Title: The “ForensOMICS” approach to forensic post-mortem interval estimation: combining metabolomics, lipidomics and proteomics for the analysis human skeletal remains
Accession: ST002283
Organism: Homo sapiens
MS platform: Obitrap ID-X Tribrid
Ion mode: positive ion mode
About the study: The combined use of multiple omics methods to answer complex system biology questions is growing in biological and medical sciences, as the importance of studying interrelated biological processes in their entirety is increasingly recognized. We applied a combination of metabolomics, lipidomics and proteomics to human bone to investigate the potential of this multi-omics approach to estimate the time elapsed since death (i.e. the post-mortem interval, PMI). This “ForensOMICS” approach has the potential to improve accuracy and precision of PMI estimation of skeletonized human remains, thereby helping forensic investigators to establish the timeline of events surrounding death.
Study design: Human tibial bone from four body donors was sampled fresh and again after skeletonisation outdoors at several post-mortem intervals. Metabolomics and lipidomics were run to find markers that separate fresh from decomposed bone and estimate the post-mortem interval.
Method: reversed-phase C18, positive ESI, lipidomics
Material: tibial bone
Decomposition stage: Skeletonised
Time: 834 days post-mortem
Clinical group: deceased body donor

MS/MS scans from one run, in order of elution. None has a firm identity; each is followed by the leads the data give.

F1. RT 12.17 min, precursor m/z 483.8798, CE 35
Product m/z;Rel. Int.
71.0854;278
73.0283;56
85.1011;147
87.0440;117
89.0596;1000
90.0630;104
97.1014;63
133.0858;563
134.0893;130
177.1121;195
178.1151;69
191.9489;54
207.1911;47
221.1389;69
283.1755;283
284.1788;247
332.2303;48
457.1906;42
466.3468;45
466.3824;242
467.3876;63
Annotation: Low-mass fragments fit 97.1014 C7H13+, 89.0596 C4H9O2+, 87.0440 C4H7O2+, 85.1011 C6H13+, 73.0283 C3H5O2+, 71.0854 C5H11+. No confident formula. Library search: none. The spectrum may be mixed.

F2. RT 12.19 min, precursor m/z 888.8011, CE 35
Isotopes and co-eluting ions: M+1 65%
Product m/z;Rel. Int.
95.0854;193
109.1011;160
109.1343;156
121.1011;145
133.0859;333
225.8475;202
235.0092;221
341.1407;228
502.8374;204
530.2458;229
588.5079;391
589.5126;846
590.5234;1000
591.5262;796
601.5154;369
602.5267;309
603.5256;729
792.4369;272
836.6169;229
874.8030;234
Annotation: Ion formula C56H106NO6+; adduct and structure open.

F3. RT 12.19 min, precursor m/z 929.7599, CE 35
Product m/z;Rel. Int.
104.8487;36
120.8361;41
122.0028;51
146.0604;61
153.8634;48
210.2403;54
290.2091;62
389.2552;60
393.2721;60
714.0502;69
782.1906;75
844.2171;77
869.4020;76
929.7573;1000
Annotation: Best ion formula, uncertain: C59H102NaO6+. A better scan would help confirm this. The spectrum may be mixed.

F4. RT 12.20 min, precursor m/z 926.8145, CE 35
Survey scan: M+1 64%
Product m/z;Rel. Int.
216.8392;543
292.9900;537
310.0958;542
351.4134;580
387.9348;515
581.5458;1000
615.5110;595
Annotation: Ion formula C59H108NO6+; adduct and structure open. A better scan would help confirm this. Some main peaks are unassigned, so the spectrum may be mixed.

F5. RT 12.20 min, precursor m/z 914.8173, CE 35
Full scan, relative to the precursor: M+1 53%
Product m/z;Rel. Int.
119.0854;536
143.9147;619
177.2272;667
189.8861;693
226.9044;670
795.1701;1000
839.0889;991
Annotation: Best ion formula, uncertain: C58H108NO6+. Some main peaks are unassigned, so the spectrum may be mixed.

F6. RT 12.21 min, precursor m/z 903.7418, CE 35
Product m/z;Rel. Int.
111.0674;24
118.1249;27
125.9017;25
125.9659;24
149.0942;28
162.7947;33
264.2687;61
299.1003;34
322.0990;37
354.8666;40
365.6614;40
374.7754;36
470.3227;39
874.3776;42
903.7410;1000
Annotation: Best ion formula, uncertain: C59H99O6+. A better scan would help confirm this. The spectrum may be mixed.

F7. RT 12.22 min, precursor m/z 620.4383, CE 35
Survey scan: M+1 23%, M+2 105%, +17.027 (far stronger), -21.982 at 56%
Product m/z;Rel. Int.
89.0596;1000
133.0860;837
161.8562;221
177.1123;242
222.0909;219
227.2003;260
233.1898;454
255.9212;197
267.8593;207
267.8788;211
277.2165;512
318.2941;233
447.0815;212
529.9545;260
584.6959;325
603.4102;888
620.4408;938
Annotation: Mass differences fit NH3 to 603.4102. Low-mass fragments fit 89.0596 C4H9O2+. No confident formula. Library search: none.

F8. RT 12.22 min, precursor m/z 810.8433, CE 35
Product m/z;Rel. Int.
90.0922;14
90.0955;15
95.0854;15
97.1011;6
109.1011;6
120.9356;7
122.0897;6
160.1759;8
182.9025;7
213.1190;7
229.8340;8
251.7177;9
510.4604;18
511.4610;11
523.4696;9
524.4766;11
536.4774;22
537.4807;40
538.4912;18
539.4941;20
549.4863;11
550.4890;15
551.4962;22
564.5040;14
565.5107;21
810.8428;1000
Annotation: Low-mass fragments fit 109.1011 C8H13+, 97.1011 C7H13+, 95.0854 C7H11+. No confident formula. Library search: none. The spectrum may be mixed.

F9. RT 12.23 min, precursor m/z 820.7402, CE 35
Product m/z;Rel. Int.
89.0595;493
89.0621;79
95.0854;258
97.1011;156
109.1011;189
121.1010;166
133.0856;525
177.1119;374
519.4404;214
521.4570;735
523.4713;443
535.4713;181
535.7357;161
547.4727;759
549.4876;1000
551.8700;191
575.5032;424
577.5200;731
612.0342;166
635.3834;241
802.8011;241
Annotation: Best ion formula, uncertain: C51H98NO6+. The spectrum may be mixed.
Peak assignments: 95.0854 C7H11+ | 97.1011 C7H13+ | 109.1011 C8H13+ | 121.1010 C9H13+ | 519.4404 C33H59O4+ | 521.4570 C33H61O4+ | 523.4713 C33H63O4+ | 535.4713 C34H63O4+ | 547.4727 C35H63O4+ | 549.4876 C35H65O4+ | 575.5032 C37H67O4+ | 577.5200 C37H69O4+

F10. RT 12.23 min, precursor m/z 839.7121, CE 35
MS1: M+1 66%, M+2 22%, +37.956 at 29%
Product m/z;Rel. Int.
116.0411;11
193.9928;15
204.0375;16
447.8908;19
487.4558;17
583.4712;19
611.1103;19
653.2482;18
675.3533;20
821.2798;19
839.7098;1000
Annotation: Ion formula C52H96NaO6+; adduct and structure open. A better scan would help confirm this.

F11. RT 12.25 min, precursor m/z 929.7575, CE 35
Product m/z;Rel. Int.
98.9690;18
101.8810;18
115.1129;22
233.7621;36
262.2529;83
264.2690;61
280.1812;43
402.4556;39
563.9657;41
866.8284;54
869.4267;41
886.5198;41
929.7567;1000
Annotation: Ion formula C59H102NaO6+; adduct and structure open. A better scan would help confirm this. The spectrum may be mixed.

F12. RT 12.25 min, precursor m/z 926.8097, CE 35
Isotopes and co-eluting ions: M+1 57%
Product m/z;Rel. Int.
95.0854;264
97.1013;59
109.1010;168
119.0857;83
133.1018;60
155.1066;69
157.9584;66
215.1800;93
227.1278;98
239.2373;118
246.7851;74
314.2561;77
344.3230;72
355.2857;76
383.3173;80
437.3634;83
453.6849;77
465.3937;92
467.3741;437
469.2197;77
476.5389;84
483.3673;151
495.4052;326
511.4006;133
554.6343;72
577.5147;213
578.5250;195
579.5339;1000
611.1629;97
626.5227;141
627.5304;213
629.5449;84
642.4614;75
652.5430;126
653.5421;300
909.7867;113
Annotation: Best ion formula, uncertain: C59H106NO6+.

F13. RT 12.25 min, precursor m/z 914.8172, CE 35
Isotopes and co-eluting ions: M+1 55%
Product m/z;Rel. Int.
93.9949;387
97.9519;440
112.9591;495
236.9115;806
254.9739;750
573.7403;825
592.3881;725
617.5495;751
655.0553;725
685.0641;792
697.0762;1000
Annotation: Best ion formula, uncertain: C58H108NO6+. Some main peaks are unassigned, so the spectrum may be mixed.

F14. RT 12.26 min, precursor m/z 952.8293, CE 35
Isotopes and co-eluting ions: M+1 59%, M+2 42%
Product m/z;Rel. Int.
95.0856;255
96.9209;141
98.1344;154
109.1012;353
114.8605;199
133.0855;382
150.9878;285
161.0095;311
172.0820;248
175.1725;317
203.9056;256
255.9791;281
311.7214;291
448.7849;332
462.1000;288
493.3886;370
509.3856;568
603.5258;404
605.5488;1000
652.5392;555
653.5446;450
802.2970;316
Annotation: Ion formula C61H110NO6+; adduct and structure open. A better scan would help confirm this.

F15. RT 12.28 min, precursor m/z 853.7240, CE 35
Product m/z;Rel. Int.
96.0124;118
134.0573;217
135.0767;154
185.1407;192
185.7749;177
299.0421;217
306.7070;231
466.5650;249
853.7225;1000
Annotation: Best ion formula, uncertain: C53H98NaO6+. A better scan would help confirm this.

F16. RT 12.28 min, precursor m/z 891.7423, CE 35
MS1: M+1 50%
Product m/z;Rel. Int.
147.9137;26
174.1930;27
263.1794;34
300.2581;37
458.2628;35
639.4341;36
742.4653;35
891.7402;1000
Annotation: Ion formula C56H100NaO6+; adduct and structure open. A better scan would help confirm this.
